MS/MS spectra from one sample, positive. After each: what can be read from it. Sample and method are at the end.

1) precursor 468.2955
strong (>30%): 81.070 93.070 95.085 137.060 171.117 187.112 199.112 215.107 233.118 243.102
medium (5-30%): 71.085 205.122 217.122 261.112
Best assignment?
Best ion formula, uncertain: C25H42NO7+. Retention time: 10.9 min.
Peak formulas, by exact mass: m/z 71.085 C5H11+; m/z 81.070 C6H9+; m/z 93.070 C7H9+; m/z 95.085 C7H11+; m/z 137.060 C8H9O2+; m/z 171.117 C13H15+; m/z 187.112 C13H15O+; m/z 199.112 C14H15O+; m/z 205.122 C13H17O2+; m/z 215.107 C14H15O2+; m/z 217.122 C14H17O2+; m/z 233.118 C14H17O3+; m/z 243.102 C15H15O3+

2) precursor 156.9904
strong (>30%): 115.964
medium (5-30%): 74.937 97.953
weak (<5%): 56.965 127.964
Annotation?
Likely inorganic or metal-containing ion. Retention time: 14.2 min.

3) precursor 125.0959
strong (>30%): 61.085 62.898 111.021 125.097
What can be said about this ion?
Best ion formula, uncertain: C8H13O+. Retention time: 11.3 min.

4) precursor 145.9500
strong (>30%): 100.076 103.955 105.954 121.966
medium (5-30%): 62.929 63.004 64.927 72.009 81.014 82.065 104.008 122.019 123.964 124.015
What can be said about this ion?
Unassigned. Retention time: 14.3 min.

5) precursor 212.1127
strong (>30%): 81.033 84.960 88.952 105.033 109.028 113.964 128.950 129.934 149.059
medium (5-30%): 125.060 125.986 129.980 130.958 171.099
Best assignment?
Tentatively Quebrachitol, COC1C(O)C(O)C(O)C(O)C1O or a related isomer (C7H14O6, [M+NH4]+). Much of the strong signal is not assigned to this ion. Retention time: 14.6 min.

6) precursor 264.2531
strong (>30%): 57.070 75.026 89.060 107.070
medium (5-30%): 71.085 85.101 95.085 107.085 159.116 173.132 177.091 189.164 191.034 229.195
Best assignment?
Best ion formula, uncertain: C14H34NO3+. Retention time: 11.0 min.
Ranked candidates for C14H30O3 [M+NH4]+: 2-(2-decoxyethoxy)ethanol, CCCCCCCCCCOCCOCCO (0.10); not listed (0.90)
Peak formulas, by exact mass: m/z 57.070 C4H9+; m/z 71.085 C5H11+; m/z 85.101 C6H13+; m/z 95.085 C7H11+; m/z 107.070 C4H11O3+; m/z 107.085 C8H11+

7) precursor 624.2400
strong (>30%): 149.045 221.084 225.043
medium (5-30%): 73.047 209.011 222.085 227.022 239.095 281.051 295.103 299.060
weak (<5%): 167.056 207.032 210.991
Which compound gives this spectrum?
Likely siloxane background ion. Retention time: 13.9 min.

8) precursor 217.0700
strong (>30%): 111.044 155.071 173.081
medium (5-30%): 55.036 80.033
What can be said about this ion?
Best ion formula, uncertain: C7H14NaO6+. Another ion of the same compound would help confirm this. Retention time: 13.4 min.

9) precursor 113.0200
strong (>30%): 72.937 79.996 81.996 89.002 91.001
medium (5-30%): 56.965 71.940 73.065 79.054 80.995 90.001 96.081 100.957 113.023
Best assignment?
No annotation. Retention time: 14.3 min.

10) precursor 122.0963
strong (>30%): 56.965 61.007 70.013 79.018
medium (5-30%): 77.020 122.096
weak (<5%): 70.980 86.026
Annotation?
Ion formula C8H12N+; adduct and structure open. This scan alone may not settle the call. Much of the strong signal is not assigned to this ion. Retention time: 14.2 min.

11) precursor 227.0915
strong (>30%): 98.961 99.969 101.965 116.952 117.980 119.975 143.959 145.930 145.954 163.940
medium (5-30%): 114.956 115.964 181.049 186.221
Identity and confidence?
C11H15O5+; most likely C11H14O5 as [M+H]+. No structure assigned. Much of the strong signal is not assigned to this ion. Retention time: 14.4 min.

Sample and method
Organisms in the study include: Bacteria, Fungi
Acquired on: Q Exactive Plus
Extract: 50% methanol soak
Method: reverse phase LC-MS/MS, Q Exactive Plus
Material: wood shavings extract
Study: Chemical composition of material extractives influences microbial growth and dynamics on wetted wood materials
Tags: metabolomics, built environment, wood
